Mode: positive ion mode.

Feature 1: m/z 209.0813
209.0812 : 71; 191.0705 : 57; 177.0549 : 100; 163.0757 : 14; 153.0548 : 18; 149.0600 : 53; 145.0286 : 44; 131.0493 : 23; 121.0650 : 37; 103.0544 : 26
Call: [M+H]+ of C11H12O4; best candidate, uncertain: Sinapaldehyde, COc1cc(C=CC=O)cc(OC)c1O. Estimated probability 0.64. tR 3.1 min.
Chance of each structure for C11H12O4 [M+H]+: Sinapaldehyde, COc1cc(C=CC=O)cc(OC)c1O 0.64; 6,8-dimethoxy-2H-chromen-7-ol, COc1cc2c(c(OC)c1O)OCC=C2 0.05; C=CCC1=CC(=O)C(OC)=C(OC)C1=O (in silico) 0.03; none of these 0.28
Peak formulas, by exact mass: 103.0544 = C8H7+; 121.0650 = C8H9O+ (loss of C3H4O3); 131.0493 = C9H7O+ (loss of C2H6O3); 145.0286 = C9H5O2+ (loss of C2H8O2); 149.0600 = C9H9O2+ (loss of C2H4O2); 153.0548 = C8H9O3+ (loss of C3H4O); 163.0757 = C10H11O2+ (loss of CH2O2); 177.0549 = C10H9O3+ (loss of CH4O); 191.0705 = C11H11O3+ (loss of H2O); 209.0812 = C11H13O4+ (precursor)

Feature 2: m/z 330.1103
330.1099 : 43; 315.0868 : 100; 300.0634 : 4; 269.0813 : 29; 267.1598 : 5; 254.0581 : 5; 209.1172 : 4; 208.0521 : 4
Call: Reads as metal adduct ion. Estimated probability 0.59. tR 3.1 min.

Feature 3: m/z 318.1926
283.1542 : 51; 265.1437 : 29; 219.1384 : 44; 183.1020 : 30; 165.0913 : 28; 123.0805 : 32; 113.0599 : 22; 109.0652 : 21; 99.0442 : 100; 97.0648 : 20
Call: Losses from the precursor: H2O + NH3 to 283.1542. Small ions: 113.0599 C6H9O2+, 109.0652 C7H9O+, 99.0442 C5H7O2+, 97.0648 C6H9O+. Candidate ion formulas, none certain: C15H28NO6+ (96% of fragment height). tR 3.1 min.

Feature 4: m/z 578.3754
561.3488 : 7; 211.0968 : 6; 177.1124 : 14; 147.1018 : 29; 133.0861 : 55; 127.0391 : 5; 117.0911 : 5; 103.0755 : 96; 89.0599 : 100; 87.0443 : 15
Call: [M+NH4]+ of C25H52O13, probably COCCOCCOCCOCCOCCOCCOCCOCCOCCOCCOCCOCCO. Estimated probability 0.70. tR 3.1 min.
Chance of each structure for C25H52O13 [M+NH4]+: COCCOCCOCCOCCOCCOCCOCCOCCOCCOCCOCCOCCO 0.70; none of these 0.30
Peak formulas, by exact mass: 87.0443 = C4H7O2+; 89.0599 = C4H9O2+; 103.0755 = C5H11O2+ (piece *CCOCCOC); 117.0911 = C6H13O2+; 127.0391 = C6H7O3+; 133.0861 = C6H13O3+; 147.1018 = C7H15O3+ (piece *CCOCCOCCOC); 177.1124 = C8H17O4+; 211.0968 = C11H15O4+; 561.3488 = C25H53O13+ (loss of NH3)

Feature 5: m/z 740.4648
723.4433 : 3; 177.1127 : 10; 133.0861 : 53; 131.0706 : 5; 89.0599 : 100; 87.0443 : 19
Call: [M+NH4]+ of C32H66O17, probably HO-PEG16-OH, OCCOCCOCCOCCOCCOCCOCCOCCOCCOCCOCCOCCOCCOCCOCCOCCO. Likely class: Organooxygen compounds. Estimated probability 0.84. tR 3.1 min.
Chance of each structure for C32H66O17 [M+NH4]+: HO-PEG16-OH, OCCOCCOCCOCCOCCOCCOCCOCCOCCOCCOCCOCCOCCOCCOCCOCCO 0.84; none of these 0.16
Peak formulas, by exact mass: 87.0443 = C4H7O2+; 89.0599 = C4H9O2+ (piece *CCOCCO); 131.0706 = C6H11O3+; 133.0861 = C6H13O3+ (piece *CCOCCOCCO); 177.1127 = C8H17O4+ (piece *CCOCCOCCOCCO)

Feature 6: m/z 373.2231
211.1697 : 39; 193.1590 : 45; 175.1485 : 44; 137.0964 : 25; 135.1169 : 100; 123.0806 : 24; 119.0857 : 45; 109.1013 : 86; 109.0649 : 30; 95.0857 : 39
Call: Ion C19H33O7+, likely [M+H]+ of C19H32O7; structure open. Estimated probability 0.93. tR 3.1 min.
Chance of each structure for C19H32O7 [M+H]+: CC1=CC(=O)CC(C)(C)C1CCC(C)OC1OC(CO)C(O)C(O)C1O 0.12; none of these 0.88
Peak formulas, by exact mass: 95.0857 = C7H11+; 109.0649 = C7H9O+; 109.1013 = C8H13+; 119.0857 = C9H11+; 135.1169 = C10H15+; 137.0964 = C9H13O+; 175.1485 = C13H19+; 193.1590 = C13H21O+; 211.1697 = C13H23O2+

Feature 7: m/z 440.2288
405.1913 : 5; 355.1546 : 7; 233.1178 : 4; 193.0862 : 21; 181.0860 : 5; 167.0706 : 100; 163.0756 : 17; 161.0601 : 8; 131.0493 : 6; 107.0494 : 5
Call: [M+NH4]+ of C22H30O8; best candidate, uncertain: 5,5'-Dimethoxysecoisolariciresinol, COc1cc(CC(CO)C(CO)Cc2cc(OC)c(O)c(OC)c2)cc(OC)c1O. Estimated probability 0.54. tR 3.1 min.
Chance of each structure for C22H30O8 [M+NH4]+: 5,5'-Dimethoxysecoisolariciresinol, COc1cc(CC(CO)C(CO)Cc2cc(OC)c(O)c(OC)c2)cc(OC)c1O 0.54; none of these 0.46
Peak formulas, by exact mass: 107.0494 = C7H7O+; 131.0493 = C9H7O+; 161.0601 = C10H9O2+; 163.0756 = C10H11O2+; 167.0706 = C9H11O3+; 181.0860 = C10H13O3+; 193.0862 = C11H13O3+; 233.1178 = C14H17O3+; 355.1546 = C21H23O5+ (loss of CH11NO3); 405.1913 = C22H29O7+ (loss of H2O + NH3)

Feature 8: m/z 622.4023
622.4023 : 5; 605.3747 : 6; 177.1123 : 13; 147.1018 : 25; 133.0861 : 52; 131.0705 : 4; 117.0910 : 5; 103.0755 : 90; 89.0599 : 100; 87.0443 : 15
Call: [M+NH4]+ of C27H56O14; best candidate, uncertain: COCCOCCOCCOCCOCCOCCOCCOCCOCCOCCOCCOCCOCCO. Estimated probability 0.65. tR 3.2 min.
Chance of each structure for C27H56O14 [M+NH4]+: COCCOCCOCCOCCOCCOCCOCCOCCOCCOCCOCCOCCOCCO 0.65; none of these 0.35
Peak formulas, by exact mass: 87.0443 = C4H7O2+; 89.0599 = C4H9O2+; 103.0755 = C5H11O2+; 117.0910 = C6H13O2+; 133.0861 = C6H13O3+; 147.1018 = C7H15O3+; 177.1123 = C8H17O4+; 605.3747 = C27H57O14+ (loss of NH3); 622.4023 = C27H60NO14+ (precursor)

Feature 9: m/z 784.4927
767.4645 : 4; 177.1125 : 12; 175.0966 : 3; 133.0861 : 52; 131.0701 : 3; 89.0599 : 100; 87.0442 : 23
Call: [M+NH4]+ of C34H70O18, probably HO-PEG17-OH, OCCOCCOCCOCCOCCOCCOCCOCCOCCOCCOCCOCCOCCOCCOCCOCCOCCO. Estimated probability 0.87. tR 3.2 min.
Chance of each structure for C34H70O18 [M+NH4]+: HO-PEG17-OH, OCCOCCOCCOCCOCCOCCOCCOCCOCCOCCOCCOCCOCCOCCOCCOCCOCCO 0.87; none of these 0.13
Peak formulas, by exact mass: 87.0442 = C4H7O2+; 89.0599 = C4H9O2+ (piece *CCOCCO); 133.0861 = C6H13O3+ (piece *CCOCCOCCO); 177.1125 = C8H17O4+ (piece *CCOCCOCCOCCO); 767.4645 = C34H71O18+ (loss of NH3)

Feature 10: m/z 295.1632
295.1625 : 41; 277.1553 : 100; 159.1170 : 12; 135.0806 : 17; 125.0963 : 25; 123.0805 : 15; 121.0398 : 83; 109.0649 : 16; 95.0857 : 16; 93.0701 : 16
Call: Small ions: 125.0963 C8H13O+, 109.0649 C7H9O+, 95.0857 C7H11+, 93.0701 C7H9+. tR 3.2 min.

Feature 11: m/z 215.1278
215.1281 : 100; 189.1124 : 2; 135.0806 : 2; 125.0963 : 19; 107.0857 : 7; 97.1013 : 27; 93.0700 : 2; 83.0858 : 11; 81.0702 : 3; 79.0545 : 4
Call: [M+H]+ of C11H18O4; best candidate, uncertain: Ethylene azelate, O=C1CCCCCCCC(=O)OCCO1. Estimated probability 0.52. tR 3.2 min.
Chance of each structure: Ethylene azelate, O=C1CCCCCCCC(=O)OCCO1 as [M+H]+ 0.52; 9-(2-hydroxyethoxy)-9-oxononanoic acid, O=C(O)CCCCCCCC(=O)OCCO as [M+H-H2O]+ (in silico) 0.05; none of these 0.43
Peak formulas, by exact mass: 79.0545 = C6H7+; 81.0702 = C6H9+; 83.0858 = C6H11+; 93.0700 = C7H9+; 97.1013 = C7H13+; 107.0857 = C8H11+; 125.0963 = C8H13O+ (loss of C3H6O3); 135.0806 = C9H11O+ (loss of C2H8O3); 189.1124 = C9H17O4+ (loss of C2H2); 215.1281 = C11H19O4+ (precursor)

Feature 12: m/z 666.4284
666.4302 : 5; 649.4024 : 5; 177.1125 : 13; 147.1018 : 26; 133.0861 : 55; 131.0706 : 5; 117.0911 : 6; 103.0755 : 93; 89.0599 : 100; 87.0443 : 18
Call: [M+NH4]+ of C29H60O15, probably COCCOCCOCCOCCOCCOCCOCCOCCOCCOCCOCCOCCOCCOCCO. Likely class: Organooxygen compounds. Estimated probability 0.72. tR 3.2 min.
Chance of each structure for C29H60O15 [M+NH4]+: COCCOCCOCCOCCOCCOCCOCCOCCOCCOCCOCCOCCOCCOCCO 0.72; none of these 0.28
Peak formulas, by exact mass: 87.0443 = C4H7O2+; 89.0599 = C4H9O2+; 103.0755 = C5H11O2+ (piece *CCOCCOC); 117.0911 = C6H13O2+; 131.0706 = C6H11O3+; 133.0861 = C6H13O3+; 147.1018 = C7H15O3+ (piece *CCOCCOCCOC); 177.1125 = C8H17O4+; 649.4024 = C29H61O15+ (loss of NH3); 666.4302 = C29H64NO15+ (precursor)

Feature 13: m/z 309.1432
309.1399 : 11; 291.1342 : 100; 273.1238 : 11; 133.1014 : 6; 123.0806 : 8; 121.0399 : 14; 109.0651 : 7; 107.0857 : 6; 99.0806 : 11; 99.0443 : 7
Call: Small ions: 133.1014 C10H13+, 109.0651 C7H9O+, 107.0857 C8H11+, 99.0806 C6H11O+, 99.0443 C5H7O2+. tR 3.2 min.

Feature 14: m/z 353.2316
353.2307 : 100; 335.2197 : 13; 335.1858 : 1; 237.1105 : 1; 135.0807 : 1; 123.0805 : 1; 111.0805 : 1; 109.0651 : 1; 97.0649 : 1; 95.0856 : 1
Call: A weak lead: FA 18:1;O3, C18H34O5, [M+Na]+. Estimated probability 0.53. tR 3.2 min.
Peak formulas, by exact mass: 95.0856 = C7H11+; 97.0649 = C6H9O+; 109.0651 = C7H9O+; 111.0805 = C7H11O+; 135.0807 = C9H11O+; 237.1105 = C11H18NaO4+; 335.2197 = C18H32NaO4+ (loss of H2O); 353.2307 = C18H34NaO5+ (precursor)

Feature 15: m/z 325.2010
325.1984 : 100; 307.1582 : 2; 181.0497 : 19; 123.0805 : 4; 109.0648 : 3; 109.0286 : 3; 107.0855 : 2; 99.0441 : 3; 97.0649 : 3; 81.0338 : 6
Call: Candidate ion formulas, none certain: C18H29O5+ (91% of fragment height). If C18H29O5+: peaks explained: 181.0497 C9H9O4+, 109.0648 C7H9O+, 109.0286 C6H5O2+, 107.0855 C8H11+, 99.0441 C5H7O2+, 97.0649 C6H9O+, 81.0338 C5H5O+. tR 3.2 min.

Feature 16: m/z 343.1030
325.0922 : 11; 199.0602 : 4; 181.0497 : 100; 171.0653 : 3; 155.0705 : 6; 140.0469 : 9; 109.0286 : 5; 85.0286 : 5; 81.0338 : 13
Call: Tentatively COc1cc(C(=O)OCC2OC(O)C(O)C(O)C2O)cc(OC)c1O or a related isomer (C15H20O10, [M+H-H2O]+). Estimated probability 0.59. tR 3.3 min.
Chance of each structure for C15H20O10 [M+H-H2O]+: COc1cc(C(=O)OCC2OC(O)C(O)C(O)C2O)cc(OC)c1O 0.59; Benzoic acid + 1O, 2MeO, O-Hex, COc1cc(C(=O)OC2OC(CO)C(O)C(O)C2O)cc(OC)c1O 0.05; none of these 0.36
Peak formulas, by exact mass: 81.0338 = C5H5O+; 85.0286 = C4H5O2+; 109.0286 = C6H5O2+; 155.0705 = C8H11O3+; 181.0497 = C9H9O4+; 325.0922 = C15H17O8+ (loss of H2O)

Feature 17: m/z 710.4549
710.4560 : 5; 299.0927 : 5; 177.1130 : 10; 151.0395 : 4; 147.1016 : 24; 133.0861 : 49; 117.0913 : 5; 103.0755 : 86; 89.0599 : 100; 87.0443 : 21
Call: [M+NH4]+ of C31H64O16; best candidate, uncertain: COCCOCCOCCOCCOCCOCCOCCOCCOCCOCCOCCOCCOCCOCCOCCO. Estimated probability 0.62. tR 3.3 min.
Chance of each structure for C31H64O16 [M+NH4]+: COCCOCCOCCOCCOCCOCCOCCOCCOCCOCCOCCOCCOCCOCCOCCO 0.62; none of these 0.38
Peak formulas, by exact mass: 87.0443 = C4H7O2+; 89.0599 = C4H9O2+; 103.0755 = C5H11O2+; 117.0913 = C6H13O2+; 133.0861 = C6H13O3+; 147.1016 = C7H15O3+; 177.1130 = C8H17O4+; 299.0927 = C17H15O5+; 710.4560 = C31H68NO16+ (precursor)

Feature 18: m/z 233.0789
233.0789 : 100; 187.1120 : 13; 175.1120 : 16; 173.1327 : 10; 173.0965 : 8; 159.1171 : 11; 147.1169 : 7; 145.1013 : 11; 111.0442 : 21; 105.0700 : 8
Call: Ion C11H14NaO4+, likely [M+Na]+ of C11H14O4; structure open. Estimated probability 0.86. tR 3.3 min.
Peak formulas, by exact mass: 105.0700 = C8H9+; 111.0442 = C6H7O2+; 233.0789 = C11H14NaO4+ (precursor)

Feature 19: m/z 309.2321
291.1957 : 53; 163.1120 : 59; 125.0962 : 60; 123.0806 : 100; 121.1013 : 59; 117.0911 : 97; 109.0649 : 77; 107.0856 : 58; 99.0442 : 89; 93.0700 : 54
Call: Small ions: 121.1013 C9H13+, 117.0911 C6H13O2+, 109.0649 C7H9O+, 107.0856 C8H11+, 99.0442 C5H7O2+, 93.0700 C7H9+. tR 3.3 min.

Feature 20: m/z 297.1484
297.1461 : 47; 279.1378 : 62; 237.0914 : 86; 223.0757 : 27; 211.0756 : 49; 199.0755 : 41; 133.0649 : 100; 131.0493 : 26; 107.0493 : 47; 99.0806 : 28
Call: Ion formula probably C19H21O3+. Estimated probability 0.78. tR 3.3 min.
Peak formulas, by exact mass: 99.0806 = C6H11O+; 107.0493 = C7H7O+; 131.0493 = C9H7O+; 133.0649 = C9H9O+; 199.0755 = C13H11O2+ (loss of C6H10O); 211.0756 = C14H11O2+ (loss of C5H10O); 223.0757 = C15H11O2+ (loss of C4H10O); 237.0914 = C16H13O2+ (loss of C3H8O); 279.1378 = C19H19O2+ (loss of H2O); 297.1461 = C19H21O3+ (precursor)

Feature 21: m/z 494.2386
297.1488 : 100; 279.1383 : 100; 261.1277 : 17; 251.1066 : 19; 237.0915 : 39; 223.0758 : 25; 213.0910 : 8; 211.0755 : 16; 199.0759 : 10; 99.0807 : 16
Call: Ion formula C25H36NO9+; adduct and structure open. Estimated probability 1.00. tR 3.3 min.
Peak formulas, by exact mass: 99.0807 = C6H11O+; 199.0759 = C13H11O2+; 211.0755 = C14H11O2+; 213.0910 = C14H13O2+; 223.0758 = C15H11O2+; 237.0915 = C16H13O2+; 251.1066 = C17H15O2+; 261.1277 = C19H17O+; 297.1488 = C19H21O3+

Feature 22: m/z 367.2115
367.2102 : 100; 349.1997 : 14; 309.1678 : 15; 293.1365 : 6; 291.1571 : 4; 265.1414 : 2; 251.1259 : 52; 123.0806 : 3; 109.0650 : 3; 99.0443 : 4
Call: Reads as magnesium adduct ion (MgC16H36O5Cl+). Estimated probability 0.67. tR 3.3 min.

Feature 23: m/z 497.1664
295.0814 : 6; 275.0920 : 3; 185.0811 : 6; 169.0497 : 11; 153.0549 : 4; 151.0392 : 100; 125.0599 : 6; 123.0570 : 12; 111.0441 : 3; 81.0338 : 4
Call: Tentatively COc1cc(C(=O)OCC2OC(Oc3cc(OC)c(OC)c(OC)c3)C(O)C(O)C2O)ccc1O or a related isomer (C23H28O12, [M+H]+). Likely class: Tannins. Estimated probability 0.51. tR 3.3 min.
Chance of each structure for C23H28O12 [M+H]+: COc1cc(C(=O)OCC2OC(Oc3cc(OC)c(OC)c(OC)c3)C(O)C(O)C2O)ccc1O 0.51; none of these 0.49
Peak formulas, by exact mass: 81.0338 = C5H5O+; 125.0599 = C7H9O2+; 151.0392 = C8H7O3+; 169.0497 = C8H9O4+; 185.0811 = C9H13O4+; 295.0814 = C14H15O7+

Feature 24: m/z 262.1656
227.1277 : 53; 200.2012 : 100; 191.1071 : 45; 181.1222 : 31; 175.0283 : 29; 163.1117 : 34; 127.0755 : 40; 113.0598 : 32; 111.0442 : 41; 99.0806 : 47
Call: Ion formula probably C12H24NO5+. Estimated probability 0.76. tR 3.4 min.
Peak formulas, by exact mass: 99.0806 = C6H11O+; 111.0442 = C6H7O2+; 113.0598 = C6H9O2+; 127.0755 = C7H11O2+; 163.1117 = C11H15O+ (loss of CH9NO4); 181.1222 = C11H17O2+ (loss of CH7NO3); 191.1071 = C12H15O2+ (loss of H9NO3); 227.1277 = C12H19O4+ (loss of H2O + NH3)

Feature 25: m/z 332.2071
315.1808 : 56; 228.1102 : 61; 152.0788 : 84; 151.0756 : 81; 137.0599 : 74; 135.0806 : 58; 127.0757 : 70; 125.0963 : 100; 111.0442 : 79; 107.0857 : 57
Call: Ion C16H30NO6+, likely [M+NH4]+ of C16H26O6; structure open. Estimated probability 0.79. tR 3.4 min.
Peak formulas, by exact mass: 107.0857 = C8H11+; 111.0442 = C6H7O2+; 125.0963 = C8H13O+; 127.0757 = C7H11O2+; 135.0806 = C9H11O+; 137.0599 = C8H9O2+; 151.0756 = C9H11O2+; 315.1808 = C16H27O6+ (loss of NH3)

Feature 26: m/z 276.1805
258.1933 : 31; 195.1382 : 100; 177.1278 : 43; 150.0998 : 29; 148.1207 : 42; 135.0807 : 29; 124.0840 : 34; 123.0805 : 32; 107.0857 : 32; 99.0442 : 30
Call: Ion formula probably C13H26NO5+. Another ion of the same compound would help confirm this. Estimated probability 0.80. tR 3.4 min.
Peak formulas, by exact mass: 99.0442 = C5H7O2+; 107.0857 = C8H11+; 135.0807 = C9H11O+; 177.1278 = C12H17O+ (loss of CH9NO4); 195.1382 = C12H19O2+ (loss of CH7NO3)

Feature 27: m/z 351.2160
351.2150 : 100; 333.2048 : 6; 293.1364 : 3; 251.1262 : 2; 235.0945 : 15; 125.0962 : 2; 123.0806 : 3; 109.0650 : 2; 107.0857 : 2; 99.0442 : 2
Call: Ion formula probably C18H32NaO5+. Estimated probability 0.61. tR 3.4 min.
Peak formulas, by exact mass: 99.0442 = C5H7O2+; 107.0857 = C8H11+; 109.0650 = C7H9O+; 125.0962 = C8H13O+; 235.0945 = C11H16NaO4+; 251.1262 = C12H20NaO4+; 293.1364 = C14H22NaO5+ (loss of C4H10); 333.2048 = C18H30NaO4+ (loss of H2O); 351.2150 = C18H32NaO5+ (precursor)

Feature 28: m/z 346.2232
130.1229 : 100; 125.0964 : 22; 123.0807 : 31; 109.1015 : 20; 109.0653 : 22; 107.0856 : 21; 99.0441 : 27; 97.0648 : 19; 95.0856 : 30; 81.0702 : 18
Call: Ion formula C17H32NO6+; adduct and structure open. A better scan would help confirm this. Estimated probability 0.91. tR 3.4 min.
Peak formulas, by exact mass: 81.0702 = C6H9+; 95.0856 = C7H11+; 97.0648 = C6H9O+; 99.0441 = C5H7O2+; 107.0856 = C8H11+; 109.0653 = C7H9O+; 109.1015 = C8H13+; 125.0964 = C8H13O+

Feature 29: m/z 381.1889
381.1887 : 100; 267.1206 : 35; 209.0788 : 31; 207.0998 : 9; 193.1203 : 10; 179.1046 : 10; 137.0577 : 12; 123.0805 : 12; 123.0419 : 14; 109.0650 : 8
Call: Ion C18H30NaO7+, likely [M+Na]+ of C18H30O7; structure open. Estimated probability 0.76. tR 3.5 min.
Peak formulas, by exact mass: 109.0650 = C7H9O+; 123.0419 = C5H8NaO2+; 137.0577 = C6H10NaO2+; 179.1046 = C9H16NaO2+; 193.1203 = C10H18NaO2+; 207.0998 = C10H16NaO3+; 209.0788 = C9H14NaO4+; 267.1206 = C12H20NaO5+; 381.1887 = C18H30NaO7+ (precursor)

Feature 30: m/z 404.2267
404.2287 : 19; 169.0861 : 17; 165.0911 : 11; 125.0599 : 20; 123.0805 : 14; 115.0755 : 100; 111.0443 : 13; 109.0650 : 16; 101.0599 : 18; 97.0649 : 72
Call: Ion C19H34NO8+, likely [M+NH4]+ of C19H30O8; structure open. Estimated probability 0.89. tR 3.5 min.
Peak formulas, by exact mass: 97.0649 = C6H9O+; 101.0599 = C5H9O2+; 109.0650 = C7H9O+; 111.0443 = C6H7O2+; 115.0755 = C6H11O2+; 125.0599 = C7H9O2+; 165.0911 = C10H13O2+; 169.0861 = C9H13O3+; 404.2287 = C19H34NO8+ (precursor)

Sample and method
Organism listed for the study: Homo sapiens
Mass spectrometer: Q Exactive
Material: surface swab
Extract: ethanol
Setting: house
Title: Homechem LCMS data
Tags: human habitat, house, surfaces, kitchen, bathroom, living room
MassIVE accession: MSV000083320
